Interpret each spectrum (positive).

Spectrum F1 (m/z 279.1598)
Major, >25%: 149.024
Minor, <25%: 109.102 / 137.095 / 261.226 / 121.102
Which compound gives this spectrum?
C16H23O4+; most likely C16H22O4 as [M+H]+. No structure assigned. Likely class: Benzene and substituted derivatives. A better scan would help confirm this. Confidence 0.79. It comes off at 462 s.
Fragment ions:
- 149.024 = C8H5O3+
Candidates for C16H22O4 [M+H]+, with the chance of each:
- Dibutyl phthalate, CCCCOC(=O)c1ccccc1C(=O)OCCCC (30%)
- Octyl hydrogen phthalate, CCCCCCCCOC(=O)c1ccccc1C(=O)O (6%)
- Diisobutyl phthalate, CC(C)COC(=O)c1ccccc1C(=O)OCC(C)C (5%)
- something else (59%)

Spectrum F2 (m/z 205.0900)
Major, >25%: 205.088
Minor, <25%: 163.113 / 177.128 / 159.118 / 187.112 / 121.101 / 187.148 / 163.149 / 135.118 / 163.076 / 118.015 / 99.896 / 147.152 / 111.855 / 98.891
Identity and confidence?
No formula scored well. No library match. It comes off at 481 s.

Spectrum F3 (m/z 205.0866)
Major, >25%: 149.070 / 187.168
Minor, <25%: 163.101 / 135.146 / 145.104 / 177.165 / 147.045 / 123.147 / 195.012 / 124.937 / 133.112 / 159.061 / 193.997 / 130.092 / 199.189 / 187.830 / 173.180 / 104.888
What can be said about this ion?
The ion is C12H13O3+. A better scan would help confirm this. Some main peaks are unassigned, so the spectrum may be mixed. It comes off at 443 s.

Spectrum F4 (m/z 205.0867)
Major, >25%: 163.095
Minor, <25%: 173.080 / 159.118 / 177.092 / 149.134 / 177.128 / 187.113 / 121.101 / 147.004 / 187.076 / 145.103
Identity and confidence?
Tentative composition C12H13O3+. A better scan would help confirm this. It comes off at 502 s.

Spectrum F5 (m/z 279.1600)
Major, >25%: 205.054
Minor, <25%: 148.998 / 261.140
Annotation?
The ion is C16H23O4+. A better scan would help confirm this. Some main peaks are unassigned, so the spectrum may be mixed. It comes off at 492 s.

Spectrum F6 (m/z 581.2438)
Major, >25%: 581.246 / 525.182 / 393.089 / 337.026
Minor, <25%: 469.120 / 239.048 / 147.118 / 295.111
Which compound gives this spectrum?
Precursor loses C4H8 to 525.182. By mass alone: 147.118 C11H15+. Ranked ion formulas (unconfirmed): C23H42NaO15+, score 0.17; C29H43O8P2+, score 0.14. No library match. It comes off at 477 s.

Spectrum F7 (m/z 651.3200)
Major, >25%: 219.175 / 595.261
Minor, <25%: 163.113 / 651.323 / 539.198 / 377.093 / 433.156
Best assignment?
Ranked ion formulas (unconfirmed): C28H52NaO15+, score 0.52. If right, neutral C28H52O15, [M+Na]+. If C28H52NaO15+: fragment formulas: 595.261 C24H44NaO15+, 539.198 C20H36NaO15+, 219.175 C15H23O+, 163.113 C11H15O+. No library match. It comes off at 429 s.

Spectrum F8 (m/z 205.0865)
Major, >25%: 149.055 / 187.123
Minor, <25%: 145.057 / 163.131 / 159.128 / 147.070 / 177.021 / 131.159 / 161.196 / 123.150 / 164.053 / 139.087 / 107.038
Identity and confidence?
Tentative composition C12H13O3+. A better scan would help confirm this. Some main peaks are unassigned, so the spectrum may be mixed. It comes off at 463 s.

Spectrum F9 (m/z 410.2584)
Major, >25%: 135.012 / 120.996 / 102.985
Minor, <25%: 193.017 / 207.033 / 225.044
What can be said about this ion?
Tentative composition C19H40NO6S+. Confidence 0.66. It comes off at 441 s.
Fragment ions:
- 102.985 = C3H3O2S+
- 120.996 = C3H5O3S+
- 135.012 = C4H7O3S+
- 193.017 = C6H9O5S+
- 207.033 = C7H11O5S+
Candidates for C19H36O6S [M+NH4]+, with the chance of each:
- CCCCCCCCCCCCOC(=O)CCS(=O)(=O)CCC(=O)OC (in silico) (15%)
- something else (85%)

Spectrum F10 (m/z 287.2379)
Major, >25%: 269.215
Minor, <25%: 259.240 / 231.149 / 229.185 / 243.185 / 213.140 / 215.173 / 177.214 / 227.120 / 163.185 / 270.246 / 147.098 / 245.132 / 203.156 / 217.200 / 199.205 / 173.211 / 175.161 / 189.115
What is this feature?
Tentative composition C20H31O+. A better scan would help confirm this. Some main peaks are unassigned, so the spectrum may be mixed. It comes off at 460 s.

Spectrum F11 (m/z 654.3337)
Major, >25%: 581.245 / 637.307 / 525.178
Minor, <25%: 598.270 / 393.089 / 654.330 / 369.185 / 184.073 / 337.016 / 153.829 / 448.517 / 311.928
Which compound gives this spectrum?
Tentative composition C33H54NO8P2+. Confidence 0.58. It comes off at 466 s.
Fragment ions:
- 184.073 = C5H15NO4P+
- 369.185 = C19H30O5P+
- 393.089 = C15H23O8P2+
- 581.245 = C29H43O8P2+
- 598.270 = C29H46NO8P2+
- 637.307 = C33H51O8P2+
- 654.330 = C33H54NO8P2+ (precursor)
Candidates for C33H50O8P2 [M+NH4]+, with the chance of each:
- CC(C)(C)c1ccc(OP2(=O)OCC3(CO2)COP(=O)(Oc2ccc(C(C)(C)C)cc2C(C)(C)C)OC3)c(C(C)(C)C)c1 (33%)
- something else (67%)

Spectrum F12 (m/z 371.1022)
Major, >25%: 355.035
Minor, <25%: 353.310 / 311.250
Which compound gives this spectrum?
Likely siloxane background ion. A better scan would help confirm this. Confidence 0.93. It comes off at 450 s.

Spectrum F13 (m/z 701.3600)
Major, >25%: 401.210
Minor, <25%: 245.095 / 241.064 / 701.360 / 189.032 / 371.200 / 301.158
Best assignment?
Tentative composition C35H59O10P2+. Confidence 0.75. It comes off at 506 s.
Fragment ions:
- 189.032 = C7H10O4P+
- 241.064 = C11H14O4P+
- 245.095 = C11H18O4P+
- 401.210 = C20H34O6P+
- 701.360 = C35H59O10P2+ (precursor)

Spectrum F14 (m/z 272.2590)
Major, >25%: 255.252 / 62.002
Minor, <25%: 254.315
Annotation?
The ion is C16H34NO2+. Some main peaks are unassigned, so the spectrum may be mixed. It comes off at 433 s.

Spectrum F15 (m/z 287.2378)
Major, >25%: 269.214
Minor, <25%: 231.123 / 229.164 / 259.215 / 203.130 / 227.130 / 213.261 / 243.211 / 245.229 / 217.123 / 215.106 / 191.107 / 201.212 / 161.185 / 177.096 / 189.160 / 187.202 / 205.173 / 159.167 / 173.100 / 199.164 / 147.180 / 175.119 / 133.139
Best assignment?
The ion is C20H31O+. A better scan would help confirm this. Some main peaks are unassigned, so the spectrum may be mixed. It comes off at 434 s.

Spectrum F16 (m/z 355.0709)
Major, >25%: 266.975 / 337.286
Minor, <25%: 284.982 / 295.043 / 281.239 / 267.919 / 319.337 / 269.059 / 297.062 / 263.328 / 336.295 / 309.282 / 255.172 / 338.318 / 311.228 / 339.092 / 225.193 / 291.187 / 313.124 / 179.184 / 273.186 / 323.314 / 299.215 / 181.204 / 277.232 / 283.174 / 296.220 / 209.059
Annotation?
Likely siloxane background ion. A better scan would help confirm this. Confidence 0.93. It comes off at 447 s.

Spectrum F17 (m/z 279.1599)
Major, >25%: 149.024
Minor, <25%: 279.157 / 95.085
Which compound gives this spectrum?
[M+H]+ of C16H22O4; a weak lead is Dibutyl phthalate, CCCCOC(=O)c1ccccc1C(=O)OCCCC or something close to it. Confidence 0.52. It comes off at 440 s.
Fragment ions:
- 149.024 = C8H5O3+
- 279.157 = C16H23O4+ (precursor)
Candidates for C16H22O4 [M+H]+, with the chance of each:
- Dibutyl phthalate, CCCCOC(=O)c1ccccc1C(=O)OCCCC (52%)
- Diisobutyl phthalate, CC(C)COC(=O)c1ccccc1C(=O)OCC(C)C (7%)
- MEHP, CCCCC(CC)COC(=O)c1ccccc1C(=O)O (5%)
- something else (36%)

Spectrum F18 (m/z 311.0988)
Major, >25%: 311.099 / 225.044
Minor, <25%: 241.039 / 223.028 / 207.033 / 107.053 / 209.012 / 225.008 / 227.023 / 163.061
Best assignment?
Likely siloxane background ion. Confidence 0.95. It comes off at 490 s.

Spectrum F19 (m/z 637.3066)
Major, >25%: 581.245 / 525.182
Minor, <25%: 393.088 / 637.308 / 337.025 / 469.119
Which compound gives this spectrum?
Tentative composition C33H51O8P2+. Another ion of the same compound would help confirm this. Confidence 0.68. It comes off at 473 s.
Fragment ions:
- 337.025 = C11H15O8P2+
- 393.088 = C15H23O8P2+
- 469.119 = C21H27O8P2+
- 525.182 = C25H35O8P2+
- 581.245 = C29H43O8P2+
- 637.308 = C33H51O8P2+ (precursor)

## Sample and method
Instrument: LTQ Velos ETD
Method: lipidomics LC-MS/MS positive mode
Run type: pooled QC
Title: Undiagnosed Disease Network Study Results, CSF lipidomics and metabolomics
